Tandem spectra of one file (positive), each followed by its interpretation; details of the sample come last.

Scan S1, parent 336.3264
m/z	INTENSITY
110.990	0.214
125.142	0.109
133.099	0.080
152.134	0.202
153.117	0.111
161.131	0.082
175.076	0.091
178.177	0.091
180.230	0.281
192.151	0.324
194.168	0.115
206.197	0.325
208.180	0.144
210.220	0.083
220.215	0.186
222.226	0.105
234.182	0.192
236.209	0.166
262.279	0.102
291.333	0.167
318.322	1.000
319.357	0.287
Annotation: The ion is C22H42NO+. A better scan would help confirm this. Some main peaks are unassigned, so the spectrum may be mixed. Retention time: 29.7 min.

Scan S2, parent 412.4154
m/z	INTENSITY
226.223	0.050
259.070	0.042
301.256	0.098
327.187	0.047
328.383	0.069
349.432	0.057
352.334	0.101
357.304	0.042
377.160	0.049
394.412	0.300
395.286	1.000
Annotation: Tentative composition C26H54NO2+. A better scan would help confirm this. Some main peaks are unassigned, so the spectrum may be mixed. Retention time: 29.7 min.

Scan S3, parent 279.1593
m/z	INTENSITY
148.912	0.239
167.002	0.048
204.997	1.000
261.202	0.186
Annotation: The ion is C16H23O4+. A better scan would help confirm this. Some main peaks are unassigned, so the spectrum may be mixed. Retention time: 29.6 min.

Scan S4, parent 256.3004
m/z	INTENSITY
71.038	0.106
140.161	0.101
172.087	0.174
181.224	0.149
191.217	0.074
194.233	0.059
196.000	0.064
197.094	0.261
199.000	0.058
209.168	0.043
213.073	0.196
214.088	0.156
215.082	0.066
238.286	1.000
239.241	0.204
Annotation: Tentative composition C17H38N+. A better scan would help confirm this. Some main peaks are unassigned, so the spectrum may be mixed. Retention time: 29.7 min.

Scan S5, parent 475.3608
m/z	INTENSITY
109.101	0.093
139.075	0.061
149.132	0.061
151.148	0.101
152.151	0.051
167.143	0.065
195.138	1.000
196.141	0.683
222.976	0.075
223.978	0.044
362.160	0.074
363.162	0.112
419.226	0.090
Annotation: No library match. No confident formula. Small ions: 151.148 C11H19+, 149.132 C11H17+, 109.101 C8H13+. Retention time: 29.4 min.

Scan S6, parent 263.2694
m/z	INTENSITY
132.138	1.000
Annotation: Tentative composition C14H35N2O2+. Retention time: 29.7 min.
Peak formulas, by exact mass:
132.138 = C7H18NO+

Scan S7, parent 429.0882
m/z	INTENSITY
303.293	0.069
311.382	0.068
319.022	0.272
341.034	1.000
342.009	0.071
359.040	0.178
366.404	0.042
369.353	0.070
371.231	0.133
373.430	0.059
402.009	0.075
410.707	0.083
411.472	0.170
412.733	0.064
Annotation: Reads as siloxane background ion. A better scan would help confirm this. Retention time: 29.5 min.

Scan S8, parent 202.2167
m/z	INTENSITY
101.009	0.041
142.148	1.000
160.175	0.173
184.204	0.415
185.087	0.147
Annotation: Tentative composition C12H28NO+. Some main peaks are unassigned, so the spectrum may be mixed. Retention time: 28.9 min.

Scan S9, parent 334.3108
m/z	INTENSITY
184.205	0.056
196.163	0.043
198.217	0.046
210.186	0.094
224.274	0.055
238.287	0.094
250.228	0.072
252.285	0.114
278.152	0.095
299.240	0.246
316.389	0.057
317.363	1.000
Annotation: Tentative composition C22H40NO+. Some main peaks are unassigned, so the spectrum may be mixed. Retention time: 28.9 min.

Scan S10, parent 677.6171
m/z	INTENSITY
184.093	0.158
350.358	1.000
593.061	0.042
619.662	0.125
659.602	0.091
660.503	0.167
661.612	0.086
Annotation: Tentative composition C40H82N2NaO4+. Another ion of the same compound would help confirm this. Some main peaks are unassigned, so the spectrum may be mixed. Retention time: 28.6 min.

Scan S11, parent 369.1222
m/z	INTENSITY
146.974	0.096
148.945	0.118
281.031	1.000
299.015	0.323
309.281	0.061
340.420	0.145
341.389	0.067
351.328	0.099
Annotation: Reads as siloxane background ion. A better scan would help confirm this. Retention time: 28.7 min.

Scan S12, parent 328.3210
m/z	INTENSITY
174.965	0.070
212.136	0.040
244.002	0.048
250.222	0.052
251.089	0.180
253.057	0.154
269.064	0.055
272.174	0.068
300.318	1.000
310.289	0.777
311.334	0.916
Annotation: Tentative composition C20H42NO2+. Some main peaks are unassigned, so the spectrum may be mixed. Retention time: 29.2 min.

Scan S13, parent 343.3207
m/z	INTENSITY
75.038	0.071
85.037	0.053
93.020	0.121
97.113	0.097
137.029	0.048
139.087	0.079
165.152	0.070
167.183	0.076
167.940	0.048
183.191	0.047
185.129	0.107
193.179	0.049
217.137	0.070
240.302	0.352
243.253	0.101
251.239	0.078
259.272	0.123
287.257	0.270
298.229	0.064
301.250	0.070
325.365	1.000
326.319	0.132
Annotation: Tentative composition C21H43O3+. Some main peaks are unassigned, so the spectrum may be mixed. Retention time: 29.6 min.

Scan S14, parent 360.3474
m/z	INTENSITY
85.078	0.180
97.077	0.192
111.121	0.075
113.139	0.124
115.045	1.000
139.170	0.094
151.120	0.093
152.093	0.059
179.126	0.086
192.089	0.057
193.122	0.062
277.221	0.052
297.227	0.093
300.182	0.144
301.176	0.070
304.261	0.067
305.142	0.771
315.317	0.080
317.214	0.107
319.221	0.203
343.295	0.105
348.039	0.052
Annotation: Tentative composition C21H46NO3+. Some main peaks are unassigned, so the spectrum may be mixed. Retention time: 29.0 min.

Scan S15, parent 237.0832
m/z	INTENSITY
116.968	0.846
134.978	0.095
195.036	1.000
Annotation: Likely calcium adduct ion: CaC8H21O3S+. Retention time: 28.9 min.

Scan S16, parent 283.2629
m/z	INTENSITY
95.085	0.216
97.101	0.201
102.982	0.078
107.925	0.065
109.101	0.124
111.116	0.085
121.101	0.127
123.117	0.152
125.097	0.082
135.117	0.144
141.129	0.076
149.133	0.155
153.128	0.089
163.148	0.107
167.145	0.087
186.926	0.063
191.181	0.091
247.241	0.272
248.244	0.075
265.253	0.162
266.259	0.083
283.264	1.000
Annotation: Ion C18H35O2+, likely [M+H]+ of C18H34O2; structure open. Retention time: 28.4 min.
Peak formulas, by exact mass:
95.085 = C7H11+
97.101 = C7H13+
109.101 = C8H13+
111.116 = C8H15+
121.101 = C9H13+
123.117 = C9H15+
125.097 = C8H13O+
135.117 = C10H15+
149.133 = C11H17+
153.128 = C10H17O+
247.241 = C18H31+ (2 H2O lost)
265.253 = C18H33O+ (H2O lost)
283.264 = C18H35O2+ (precursor)

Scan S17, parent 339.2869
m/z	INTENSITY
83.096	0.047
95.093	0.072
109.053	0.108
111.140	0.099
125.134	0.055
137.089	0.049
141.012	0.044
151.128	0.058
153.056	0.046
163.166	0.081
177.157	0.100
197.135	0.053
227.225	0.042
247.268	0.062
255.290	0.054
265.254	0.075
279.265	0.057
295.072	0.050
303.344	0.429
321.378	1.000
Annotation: Tentative composition C19H40NaO3+. Another ion of the same compound would help confirm this. Retention time: 28.6 min.

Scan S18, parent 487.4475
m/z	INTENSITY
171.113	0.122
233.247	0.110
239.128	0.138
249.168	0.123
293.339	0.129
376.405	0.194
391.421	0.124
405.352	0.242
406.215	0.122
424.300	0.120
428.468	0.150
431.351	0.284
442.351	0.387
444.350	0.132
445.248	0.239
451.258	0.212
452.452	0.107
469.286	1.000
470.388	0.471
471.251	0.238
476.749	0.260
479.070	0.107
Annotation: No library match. No confident formula. Small ions: 171.113 C8H15N2O2+. Retention time: 28.4 min.

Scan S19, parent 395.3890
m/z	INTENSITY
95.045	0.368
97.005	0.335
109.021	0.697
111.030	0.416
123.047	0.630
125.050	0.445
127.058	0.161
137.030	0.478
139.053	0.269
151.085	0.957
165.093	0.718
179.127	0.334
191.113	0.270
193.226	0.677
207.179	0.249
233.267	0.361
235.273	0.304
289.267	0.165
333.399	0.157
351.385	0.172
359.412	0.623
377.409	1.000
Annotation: The ion is C26H51O2+. A better scan would help confirm this. Some main peaks are unassigned, so the spectrum may be mixed. Retention time: 29.6 min.

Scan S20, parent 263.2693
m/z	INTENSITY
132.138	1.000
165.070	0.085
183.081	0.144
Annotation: Tentative composition C14H35N2O2+. Retention time: 28.7 min.
Peak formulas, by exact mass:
132.138 = C7H18NO+

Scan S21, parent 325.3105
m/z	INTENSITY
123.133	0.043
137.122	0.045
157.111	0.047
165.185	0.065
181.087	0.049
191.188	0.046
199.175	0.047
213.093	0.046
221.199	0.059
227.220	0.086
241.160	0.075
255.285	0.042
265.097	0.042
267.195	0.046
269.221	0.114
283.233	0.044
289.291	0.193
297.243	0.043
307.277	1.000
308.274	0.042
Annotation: The ion is C21H41O2+. A better scan would help confirm this. Some main peaks are unassigned, so the spectrum may be mixed. Retention time: 29.8 min.

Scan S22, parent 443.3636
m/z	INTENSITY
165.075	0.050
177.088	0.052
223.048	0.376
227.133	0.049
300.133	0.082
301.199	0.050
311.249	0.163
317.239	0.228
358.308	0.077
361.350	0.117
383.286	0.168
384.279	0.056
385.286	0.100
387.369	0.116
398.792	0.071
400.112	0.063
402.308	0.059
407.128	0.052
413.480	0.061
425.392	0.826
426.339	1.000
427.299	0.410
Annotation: Tentative composition C28H47N2O2+. Retention time: 29.0 min.

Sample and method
Organism or sample type: Homo sapiens
Instrument: LTQ Orbitrap Velos
Preparation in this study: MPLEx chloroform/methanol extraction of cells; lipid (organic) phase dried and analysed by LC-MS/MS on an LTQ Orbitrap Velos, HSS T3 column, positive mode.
This injection: material: primary lung fibroblasts; method: lipidomics LC-MS/MS, positive mode, HSS T3, LTQ Orbitrap Velos; time: 12 h; treatment: icMERS-CoV infection
Study: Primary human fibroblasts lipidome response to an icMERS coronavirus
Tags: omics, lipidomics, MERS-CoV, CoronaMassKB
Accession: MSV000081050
